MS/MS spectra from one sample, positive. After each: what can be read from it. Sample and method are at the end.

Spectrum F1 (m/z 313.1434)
65.0396 (2), 91.0548 (77, C7H7+), 121.0289 (4, C7H5O2+), 149.0233 (100, C8H5O3+), 205.0848 (31, C12H13O3+), 205.1111 (3), 239.0719 (7, C15H11O3+), 271.9304 (3), 296.1940 (5), 313.1454 (38, C19H21O4+ precursor)
Annotation?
[M+H]+ of C19H20O4; probably Benzyl butyl phthalate, CCCCOC(=O)c1ccccc1C(=O)OCc1ccccc1 or a near isomer. Eluted at 5.3 min.
Possible structures for C19H20O4 [M+H]+ (probability): Benzyl butyl phthalate, CCCCOC(=O)c1ccccc1C(=O)OCc1ccccc1: 0.45 | something else: 0.55

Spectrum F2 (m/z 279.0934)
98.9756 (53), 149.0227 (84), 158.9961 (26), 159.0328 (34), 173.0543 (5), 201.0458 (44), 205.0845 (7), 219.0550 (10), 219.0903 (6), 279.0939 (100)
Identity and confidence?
The ion is C18H16OP+. Some main peaks are unassigned, so the spectrum may be mixed. Eluted at 6.9 min.

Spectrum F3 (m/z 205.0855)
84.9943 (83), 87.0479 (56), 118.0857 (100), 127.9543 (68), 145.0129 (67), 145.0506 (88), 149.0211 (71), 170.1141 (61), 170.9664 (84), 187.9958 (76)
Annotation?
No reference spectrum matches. No formula scored well. Mass differences fit C4H8 to 149.0211. Eluted at 5.2 min.

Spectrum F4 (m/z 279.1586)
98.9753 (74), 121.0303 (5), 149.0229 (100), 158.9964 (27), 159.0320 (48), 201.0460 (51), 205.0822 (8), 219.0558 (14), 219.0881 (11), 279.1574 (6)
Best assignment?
Likely calcium adduct ion: CaC10H27N2O4+. Eluted at 5.2 min.

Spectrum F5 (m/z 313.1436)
65.0414 (2), 91.0539 (91, C7H7+), 121.0289 (3), 149.0223 (100, C8H5O3+), 205.0839 (24, C12H13O3+), 239.0681 (5, C15H11O3+), 271.1549 (2), 271.9405 (2), 296.1469 (1), 313.1432 (41, C19H21O4+ precursor)
What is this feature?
[M+H]+ of C19H20O4; probably Benzyl butyl phthalate, CCCCOC(=O)c1ccccc1C(=O)OCc1ccccc1 or a near isomer. Eluted at 6.7 min.
Possible structures for C19H20O4 [M+H]+ (probability): Benzyl butyl phthalate, CCCCOC(=O)c1ccccc1C(=O)OCc1ccccc1: 0.45 | something else: 0.55

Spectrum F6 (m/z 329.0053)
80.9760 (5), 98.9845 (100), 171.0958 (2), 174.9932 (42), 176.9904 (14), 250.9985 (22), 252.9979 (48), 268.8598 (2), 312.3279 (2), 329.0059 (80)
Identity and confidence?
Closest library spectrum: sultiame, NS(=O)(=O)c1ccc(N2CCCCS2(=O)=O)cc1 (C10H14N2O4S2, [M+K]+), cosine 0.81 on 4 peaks; too weak to name it. No formula scored well. Eluted at 5.2 min.

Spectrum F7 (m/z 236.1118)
113.0589 (6, C6H9O2+), 152.0806 (4), 158.0116 (3), 159.0644 (100, C7H11O4+), 180.1071 (7), 194.0952 (4), 219.0844 (5, C9H15O6+), 219.1227 (7), 219.1732 (3), 236.1129 (55, C9H18NO6+ precursor)
What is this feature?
[M+NH4]+ of C9H14O6; a weak lead is triacetin, CC(=O)OCC(COC(C)=O)OC(C)=O or something close to it. Eluted at 6.6 min.
Possible structures for C9H14O6 [M+NH4]+ (probability): triacetin, CC(=O)OCC(COC(C)=O)OC(C)=O: 0.31 | 1,1-diacetyloxypropan-2-yl acetate, CC(=O)OC(C)C(OC(C)=O)OC(C)=O: 0.11 | 3,3-diacetyloxypropyl acetate, CC(=O)OCCC(OC(C)=O)OC(C)=O: 0.04 | something else: 0.54

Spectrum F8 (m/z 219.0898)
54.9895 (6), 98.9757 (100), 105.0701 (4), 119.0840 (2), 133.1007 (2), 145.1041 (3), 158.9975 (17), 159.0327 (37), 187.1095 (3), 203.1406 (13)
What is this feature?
Reads as metal adduct ion. Eluted at 5.0 min.

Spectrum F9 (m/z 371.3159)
111.0433 (14, C6H7O2+), 129.0549 (77, C6H9O3+), 147.0661 (23, C6H11O4+), 259.1892 (22, C14H27O4+), 266.9999 (26), 311.0069 (17), 354.3479 (13), 354.3743 (8), 355.0722 (28), 371.3130 (100, C22H43O4+ precursor)
Best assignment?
C22H43O4+; most likely C22H42O4 as [M+H]+. No structure assigned. Eluted at 5.2 min.
Possible structures for C22H42O4 [M+H]+ (probability): Di(2-ethylhexyl) adipate, CCCCC(CC)COC(=O)CCCCC(=O)OCC(CC)CCCC: 0.30 | Dioctyl adipate, CCCCCCCCOC(=O)CCCCC(=O)OCCCCCCCC: 0.10 | something else: 0.60

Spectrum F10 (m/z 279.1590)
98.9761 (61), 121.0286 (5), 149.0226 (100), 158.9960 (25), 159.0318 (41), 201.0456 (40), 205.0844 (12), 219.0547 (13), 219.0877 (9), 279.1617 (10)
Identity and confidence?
Likely calcium adduct ion: CaC10H27N2O4+. Eluted at 6.7 min.

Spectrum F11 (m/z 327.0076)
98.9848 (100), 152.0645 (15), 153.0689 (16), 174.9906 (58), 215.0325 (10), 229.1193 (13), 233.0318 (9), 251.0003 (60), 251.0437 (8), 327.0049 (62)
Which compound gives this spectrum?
Tentative composition C9H19Cl3O4P+. Eluted at 5.4 min.

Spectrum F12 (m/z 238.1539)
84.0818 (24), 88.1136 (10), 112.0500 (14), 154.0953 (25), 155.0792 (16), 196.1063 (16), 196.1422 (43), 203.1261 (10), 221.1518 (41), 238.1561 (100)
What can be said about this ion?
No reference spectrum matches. No formula scored well. Mass differences fit C2H2O to 196.1422, C3H6 to 196.1063. By mass alone: 84.0818 C5H10N+. Eluted at 6.9 min.

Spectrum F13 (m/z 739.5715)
556.5070 (17), 680.4998 (30, C37H72NNaO6P+), 737.2097 (1), 739.5735 (100, C40H81N2NaO6P+ precursor)
Identity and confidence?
C40H81N2NaO6P+; most likely C40H81N2O6P as [M+Na]+. No structure assigned. Eluted at 6.4 min.

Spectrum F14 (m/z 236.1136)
98.9769 (4), 113.0606 (6, C6H9O2+), 124.0847 (4), 159.0643 (100, C7H11O4+), 180.1106 (4), 194.0891 (6), 219.0842 (4, C9H15O6+), 219.1284 (4), 219.1703 (3), 236.1123 (57, C9H18NO6+ precursor)
Identity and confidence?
[M+NH4]+ of C9H14O6; probably triacetin, CC(=O)OCC(COC(C)=O)OC(C)=O or a near isomer. Eluted at 5.0 min.
Possible structures for C9H14O6 [M+NH4]+ (probability): triacetin, CC(=O)OCC(COC(C)=O)OC(C)=O: 0.39 | something else: 0.61

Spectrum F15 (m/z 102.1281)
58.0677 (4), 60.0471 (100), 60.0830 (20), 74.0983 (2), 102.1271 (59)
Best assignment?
Tentative composition C6H16N+. Some main peaks are unassigned, so the spectrum may be mixed. Eluted at 6.9 min.

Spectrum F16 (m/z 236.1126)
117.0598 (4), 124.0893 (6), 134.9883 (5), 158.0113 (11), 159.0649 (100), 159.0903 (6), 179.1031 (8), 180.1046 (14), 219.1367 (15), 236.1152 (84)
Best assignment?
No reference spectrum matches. Ranked ion formulas (unconfirmed): C9H18NO6+ 0.18. Eluted at 5.4 min.

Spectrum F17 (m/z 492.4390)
102.1273 (100), 107.0490 (10, C7H7O+), 149.0589 (19, C9H9O2+), 167.0679 (7), 307.1149 (9), 363.1739 (16), 419.2326 (16), 419.3513 (27, C27H47O3+), 475.2964 (28), 475.4115 (25, C31H55O3+)
What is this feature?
Tentative composition C31H58NO3+. Eluted at 6.9 min.

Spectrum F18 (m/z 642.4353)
105.0701 (15, C8H9+), 121.0668 (2), 129.0551 (2), 239.2324 (3), 265.1159 (4), 505.3322 (2), 505.3579 (8), 625.4124 (100, C38H57O7+), 625.5036 (4), 642.4363 (67, C38H60NO7+ precursor)
Which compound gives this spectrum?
Tentative composition C38H60NO7+. Eluted at 5.0 min.
Possible structures for C38H56O7 [M+NH4]+ (probability): CCCCCCCCCCCCCCCC(=O)OCC(O)C1OC(c2ccc(C)cc2)OC2COC(c3ccc(C)cc3)OC21 (in silico): 0.10 | something else: 0.90

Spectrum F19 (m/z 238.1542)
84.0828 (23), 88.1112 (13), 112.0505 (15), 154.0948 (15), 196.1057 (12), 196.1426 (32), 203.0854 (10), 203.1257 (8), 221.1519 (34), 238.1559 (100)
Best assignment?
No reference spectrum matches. No formula scored well. Mass differences fit C2H2O to 196.1426, C3H6 to 196.1057. By mass alone: 88.1112 C5H14N+. Eluted at 5.2 min.

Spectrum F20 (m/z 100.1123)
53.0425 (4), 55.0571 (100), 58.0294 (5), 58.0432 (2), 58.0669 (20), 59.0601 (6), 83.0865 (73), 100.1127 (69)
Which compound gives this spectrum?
The ion is C6H14N+. Eluted at 6.9 min.

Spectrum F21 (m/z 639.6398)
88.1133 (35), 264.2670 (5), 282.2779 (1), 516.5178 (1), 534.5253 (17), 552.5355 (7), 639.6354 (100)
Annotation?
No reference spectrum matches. Ranked ion formulas (unconfirmed): C40H83N2O3+ 0.40. By mass alone: 88.1133 C5H14N+. Eluted at 7.1 min.

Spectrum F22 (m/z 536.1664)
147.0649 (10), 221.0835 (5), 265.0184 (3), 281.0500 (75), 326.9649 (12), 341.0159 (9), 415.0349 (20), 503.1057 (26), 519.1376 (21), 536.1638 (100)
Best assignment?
Reads as siloxane background ion. Eluted at 7.0 min.

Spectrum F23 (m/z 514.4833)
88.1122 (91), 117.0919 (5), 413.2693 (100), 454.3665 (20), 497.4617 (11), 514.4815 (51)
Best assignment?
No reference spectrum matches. No formula scored well. By mass alone: 117.0919 C6H13O2+, 88.1122 C5H14N+. Eluted at 5.6 min.

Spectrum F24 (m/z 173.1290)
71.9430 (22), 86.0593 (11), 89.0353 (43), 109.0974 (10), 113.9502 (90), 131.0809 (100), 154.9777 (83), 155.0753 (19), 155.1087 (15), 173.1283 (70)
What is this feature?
Tentative composition C8H17N2O2+. Eluted at 6.9 min.

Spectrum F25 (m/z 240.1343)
84.0798 (4, C5H10N+), 85.0410 (26, C3H5N2O+), 114.0307 (5), 127.0857 (57, C6H11N2O+), 149.0255 (5), 156.0790 (3), 198.0849 (5, C8H12N3O3+), 198.1180 (5), 223.1079 (3, C11H15N2O3+), 240.1344 (100, C11H18N3O3+ precursor)
What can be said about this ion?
Tentative composition C11H18N3O3+. Eluted at 5.2 min.

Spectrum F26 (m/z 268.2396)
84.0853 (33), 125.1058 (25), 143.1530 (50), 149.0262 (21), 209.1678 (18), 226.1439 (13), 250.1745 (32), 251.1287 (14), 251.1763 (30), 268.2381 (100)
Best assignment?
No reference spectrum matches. No formula scored well. By mass alone: 143.1530 C8H19N2+. Eluted at 5.4 min.

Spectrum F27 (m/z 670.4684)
119.0851 (15, C9H11+), 267.2686 (5, C18H35O+), 413.3243 (18, C24H45O5+), 515.3579 (5), 515.3801 (5), 519.3642 (4), 533.3812 (27, C32H53O6+), 635.4157 (3), 653.4392 (100, C40H61O7+), 670.4661 (69, C40H64NO7+ precursor)
Which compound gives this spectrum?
C40H64NO7+; most likely C40H60O7 as [M+NH4]+. No structure assigned. Eluted at 5.4 min.
Possible structures for C40H60O7 [M+NH4]+ (probability): CCCCCCCCCCCCCCCCCC(=O)OCC(O)C1OC(c2ccc(C)cc2)OC2COC(c3ccc(C)cc3)OC21: 0.30 | CCCCCCCCCCCCCCCCCC(=O)OCC(O)C1OC(c2ccc(C)c(C)c2)OC2COC(c3ccccc3)OC21 (in silico): 0.03 | CCCCCCCCCCCCCCCC(=O)OCC(O)C1OC(c2ccc(CC)cc2)OC2COC(c3ccc(CC)cc3)OC21 (in silico): 0.03 | something else: 0.64

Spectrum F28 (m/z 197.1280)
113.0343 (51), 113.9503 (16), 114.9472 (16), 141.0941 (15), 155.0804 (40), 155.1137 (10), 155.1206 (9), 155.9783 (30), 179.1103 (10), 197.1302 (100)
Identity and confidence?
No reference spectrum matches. No formula scored well. Mass differences fit C3H6 to 155.0804. Eluted at 5.4 min.

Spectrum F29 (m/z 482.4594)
252.2588 (3), 264.2686 (78, C18H34N+), 282.2737 (10), 283.1679 (2), 283.1800 (5), 446.4376 (7, C30H56NO+), 464.4479 (100, C30H58NO2+), 465.3084 (2)
What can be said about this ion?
Tentatively the lipid Cer 30:1;O2 (C30H59NO3, [M+H]+). Eluted at 5.5 min.

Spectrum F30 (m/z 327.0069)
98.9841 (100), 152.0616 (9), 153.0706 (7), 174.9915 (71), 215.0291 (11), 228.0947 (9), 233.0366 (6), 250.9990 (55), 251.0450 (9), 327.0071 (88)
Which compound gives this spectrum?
Tentative composition C9H19Cl3O4P+. Eluted at 6.8 min.

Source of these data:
Species named by the depositors: Homo sapiens
Data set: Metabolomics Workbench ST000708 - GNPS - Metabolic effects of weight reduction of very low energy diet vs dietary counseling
Tags: Metabolomics Workbench, ST000708, MS analysis
